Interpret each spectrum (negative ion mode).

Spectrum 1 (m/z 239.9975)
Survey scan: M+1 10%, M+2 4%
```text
51.9960 -> 4
57.9986 -> 3
91.9753 -> 6
118.1028 -> 4
130.0377 -> 4
131.0391 -> 12
132.0468 -> 11 <C8H6NO->
151.0239 -> 4
155.1909 -> 4
159.0338 -> 54 <C9H5NO2-•>
160.0415 -> 100 <C9H6NO2->
173.0874 -> 4
176.1557 -> 4
195.1112 -> 6
239.9977 -> 25 <C9H6NO5S- precursor>
```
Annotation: Best ion formula, uncertain: C9H6NO5S-. (p = 0.81). Observed at 328 s. Collision energy 53.

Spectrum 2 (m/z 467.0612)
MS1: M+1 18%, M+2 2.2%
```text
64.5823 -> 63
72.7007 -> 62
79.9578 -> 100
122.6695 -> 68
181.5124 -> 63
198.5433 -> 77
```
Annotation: Reads as inorganic or metal-containing ion. A better scan would help confirm this. (p = 0.78). Observed at 331 s. Collision energy 53.

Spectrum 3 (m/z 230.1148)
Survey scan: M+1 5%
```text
70.0398 -> 23
91.9746 -> 59
145.0996 -> 100 <C6H13N2O2->
148.0413 -> 42 <C8H6NO2->
152.0703 -> 27
187.1100 -> 55 <C8H15N2O3->
213.0889 -> 34 <C9H13N2O4->
226.0826 -> 30
```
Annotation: [M-H]- of C9H17N3O4; best candidate, uncertain: N-acetylhomocitrulline, CC(=O)NC(CCCCNC(N)=O)C(=O)O. (p = 0.66). Observed at 328 s. Collision energy 53.
Structure candidates for C9H17N3O4 [M-H]-, most likely first: N-acetylhomocitrulline, CC(=O)NC(CCCCNC(N)=O)C(=O)O (0.66) | other (0.34)

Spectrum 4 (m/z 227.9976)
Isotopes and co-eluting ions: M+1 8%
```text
79.9578 -> 29
100.0675 -> 13
120.0384 -> 13
120.0468 -> 38 <C7H6NO->
148.0413 -> 100 <C8H6NO2->
227.9983 -> 51 <C8H6NO5S- precursor>
```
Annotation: Ion C8H6NO5S-, likely [M-H]- of C8H7NO5S; structure open. (p = 0.87). Observed at 318 s. Collision energy 53.

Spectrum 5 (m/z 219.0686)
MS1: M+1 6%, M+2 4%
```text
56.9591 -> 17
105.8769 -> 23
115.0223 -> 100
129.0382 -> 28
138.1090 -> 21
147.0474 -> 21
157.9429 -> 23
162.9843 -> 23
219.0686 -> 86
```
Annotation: Tentative formulas, best first: C9H15O4S- (score 0.24, explains 36%). Observed at 311 s. Collision energy 53.

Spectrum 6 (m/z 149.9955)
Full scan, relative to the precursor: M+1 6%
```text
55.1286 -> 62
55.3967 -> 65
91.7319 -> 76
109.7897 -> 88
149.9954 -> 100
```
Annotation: Reads as inorganic or metal-containing ion. A better scan would help confirm this. (p = 0.78). Observed at 324 s. Collision energy 53.

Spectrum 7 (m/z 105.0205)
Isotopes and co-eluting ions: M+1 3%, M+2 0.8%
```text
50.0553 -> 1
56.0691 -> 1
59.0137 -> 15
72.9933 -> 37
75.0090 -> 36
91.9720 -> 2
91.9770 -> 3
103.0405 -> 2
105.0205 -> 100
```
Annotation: No confident match or formula. Observed at 327 s. Collision energy 53.

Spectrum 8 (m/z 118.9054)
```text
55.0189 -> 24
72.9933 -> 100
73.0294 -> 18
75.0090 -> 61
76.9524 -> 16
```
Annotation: Unassigned. The spectrum may be mixed. Observed at 315 s. Collision energy 53.

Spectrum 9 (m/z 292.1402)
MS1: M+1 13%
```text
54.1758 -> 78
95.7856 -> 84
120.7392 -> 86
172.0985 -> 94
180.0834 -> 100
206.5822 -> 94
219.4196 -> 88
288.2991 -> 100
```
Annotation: Best ion formula, uncertain: C12H22NO7-. A better scan would help confirm this. Some main peaks are unassigned, so the spectrum may be mixed. Observed at 337 s. Collision energy 53.

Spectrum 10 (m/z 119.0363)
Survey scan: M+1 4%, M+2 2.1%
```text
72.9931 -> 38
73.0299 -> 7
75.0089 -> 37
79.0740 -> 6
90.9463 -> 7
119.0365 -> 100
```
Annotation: No confident match or formula. Observed at 341 s. Collision energy 53.

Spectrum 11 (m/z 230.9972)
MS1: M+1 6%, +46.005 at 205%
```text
85.0004 -> 16
91.9719 -> 25
91.9767 -> 25
107.0514 -> 77 <C7H7O->
151.0415 -> 100 <C8H7O3->
230.9979 -> 60 <C8H7O6S- precursor>
```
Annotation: Ion C8H7O6S-, likely [M-H]- of C8H8O6S; structure open. A better scan would help confirm this. (p = 0.82). Observed at 331 s. Collision energy 53.
Structure candidates for C8H8O6S [M-H]-, most likely first: 2-[4-(sulfooxy)phenyl]acetic acid, O=C(O)Cc1ccc(OS(=O)(=O)O)cc1 (0.40) | other (0.60)

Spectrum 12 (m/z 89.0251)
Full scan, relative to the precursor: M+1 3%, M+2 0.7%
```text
71.0140 -> 3 <C3H3O2->
72.9934 -> 1 <C2HO3->
87.0095 -> 2
89.0252 -> 100 <C3H5O3- precursor>
```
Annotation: Ion C3H5O3-, likely [M-H]- of C3H6O3; structure open. (p = 0.84). Observed at 314 s. Collision energy 53.
Structure candidates for C3H6O3 [M-H]-, most likely first: Lactic acid, CC(O)C(=O)O (0.12) | 1,1-dihydroxypropan-2-one, CC(=O)C(O)O (0.08) | Dihydroxyacetone, O=C(CO)CO (0.06) | prop-2-ene-1,1,2-triol, C=C(O)C(O)O (0.05) | 3,3-dihydroxypropanal, O=CCC(O)O (0.04) | other (0.65)

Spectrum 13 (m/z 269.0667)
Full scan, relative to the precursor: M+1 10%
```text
53.9005 -> 10
61.1222 -> 10
80.4338 -> 11
87.0086 -> 12 <C3H3O3->
93.0353 -> 100 <C6H5O->
234.7073 -> 13
```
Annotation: Composition C12H13O7-; not identified further. A better scan would help confirm this. (p = 0.92). Observed at 338 s. Collision energy 53.

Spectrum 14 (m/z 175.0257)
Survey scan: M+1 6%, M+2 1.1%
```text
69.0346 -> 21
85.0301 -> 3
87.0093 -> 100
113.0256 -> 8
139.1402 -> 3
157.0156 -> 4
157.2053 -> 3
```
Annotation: The ion at 87.0093 would be the monomer if this is a proton-bound dimer. Observed at 324 s. Collision energy 53.

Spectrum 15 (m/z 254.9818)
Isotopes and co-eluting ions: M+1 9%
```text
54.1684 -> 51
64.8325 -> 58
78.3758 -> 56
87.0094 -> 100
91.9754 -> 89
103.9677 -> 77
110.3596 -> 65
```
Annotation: Composition C6H7O9S-; not identified further. A better scan would help confirm this. Some main peaks are unassigned, so the spectrum may be mixed. Observed at 331 s. Collision energy 53.

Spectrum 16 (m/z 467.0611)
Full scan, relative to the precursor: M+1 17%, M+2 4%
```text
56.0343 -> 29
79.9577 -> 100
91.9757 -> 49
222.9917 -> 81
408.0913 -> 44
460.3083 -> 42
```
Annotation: Reads as inorganic or metal-containing ion. A better scan would help confirm this. (p = 0.78). Observed at 327 s. Collision energy 53.

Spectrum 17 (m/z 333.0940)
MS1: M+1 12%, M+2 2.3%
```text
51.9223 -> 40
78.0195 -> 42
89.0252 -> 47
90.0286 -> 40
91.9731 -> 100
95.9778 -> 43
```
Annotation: Composition C12H17N2O9-; not identified further. A better scan would help confirm this. Some main peaks are unassigned, so the spectrum may be mixed. Observed at 334 s. Collision energy 53.

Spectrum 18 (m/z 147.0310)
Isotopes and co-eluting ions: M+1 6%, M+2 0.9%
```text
57.0345 -> 75 <C3H5O->
61.9882 -> 31
85.0301 -> 69 <C4H5O2->
87.0093 -> 99 <C3H3O3->
101.0256 -> 15 <C4H5O3->
103.0412 -> 24 <C4H7O3->
129.0210 -> 100
147.0310 -> 92 <C5H7O5- precursor>
```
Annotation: Composition C5H7O5-; not identified further. (p = 0.92). Observed at 321 s. Collision energy 53.

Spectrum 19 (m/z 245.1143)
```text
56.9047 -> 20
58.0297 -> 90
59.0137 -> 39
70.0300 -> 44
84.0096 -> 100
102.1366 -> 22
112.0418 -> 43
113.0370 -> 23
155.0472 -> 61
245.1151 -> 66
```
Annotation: No annotation. The spectrum may be mixed. Observed at 311 s. Collision energy 53.

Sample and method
Species: Rattus norvegicus
MS platform: Thermo Q Exactive Orbitrap
Treatment: vehicle (saline)
Health: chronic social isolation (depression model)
Material: serum
Time: 3 weeks treatment
Sample: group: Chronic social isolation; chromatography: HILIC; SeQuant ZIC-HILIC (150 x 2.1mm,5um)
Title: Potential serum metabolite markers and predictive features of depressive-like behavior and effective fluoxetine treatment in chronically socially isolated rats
